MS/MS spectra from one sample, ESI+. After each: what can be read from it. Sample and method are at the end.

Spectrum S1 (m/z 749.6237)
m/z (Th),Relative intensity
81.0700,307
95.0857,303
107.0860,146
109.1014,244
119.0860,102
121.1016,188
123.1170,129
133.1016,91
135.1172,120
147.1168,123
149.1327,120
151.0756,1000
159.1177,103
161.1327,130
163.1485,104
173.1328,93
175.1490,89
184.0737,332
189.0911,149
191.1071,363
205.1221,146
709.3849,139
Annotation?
Fragments with one fitting formula: 161.1327 C12H17+, 151.0756 C9H11O2+, 123.1170 C9H15+, 121.1016 C9H13+, 109.1014 C8H13+, 107.0860 C8H11+, 95.0857 C7H11+, 81.0700 C6H9+. RT 411 s. CE 30.

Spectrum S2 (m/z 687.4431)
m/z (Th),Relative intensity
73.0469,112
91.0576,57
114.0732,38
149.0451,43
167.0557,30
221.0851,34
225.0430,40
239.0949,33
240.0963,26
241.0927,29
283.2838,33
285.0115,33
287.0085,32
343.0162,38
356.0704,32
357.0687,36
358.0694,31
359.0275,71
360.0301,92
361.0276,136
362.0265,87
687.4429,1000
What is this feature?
Fragments with one fitting formula: 149.0451 C5H9O5+. The spectrum may be mixed. RT 411 s. CE 30.

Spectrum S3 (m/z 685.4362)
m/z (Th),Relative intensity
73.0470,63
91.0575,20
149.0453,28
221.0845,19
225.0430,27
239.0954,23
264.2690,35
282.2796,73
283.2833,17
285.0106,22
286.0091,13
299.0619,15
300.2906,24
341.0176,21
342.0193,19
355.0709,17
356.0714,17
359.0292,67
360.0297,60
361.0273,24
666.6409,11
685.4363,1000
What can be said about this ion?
Likely siloxane background ion. The spectrum may be mixed. RT 412 s. CE 30.

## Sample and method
Organism or sample type: Staphylococcus xylosus
MS platform: Thermo Orbitrap Exploris 120
Strain: isolate E63
Material: sterilized milk culture
Method: positive ion mode
Group: psychrophile
Treatment: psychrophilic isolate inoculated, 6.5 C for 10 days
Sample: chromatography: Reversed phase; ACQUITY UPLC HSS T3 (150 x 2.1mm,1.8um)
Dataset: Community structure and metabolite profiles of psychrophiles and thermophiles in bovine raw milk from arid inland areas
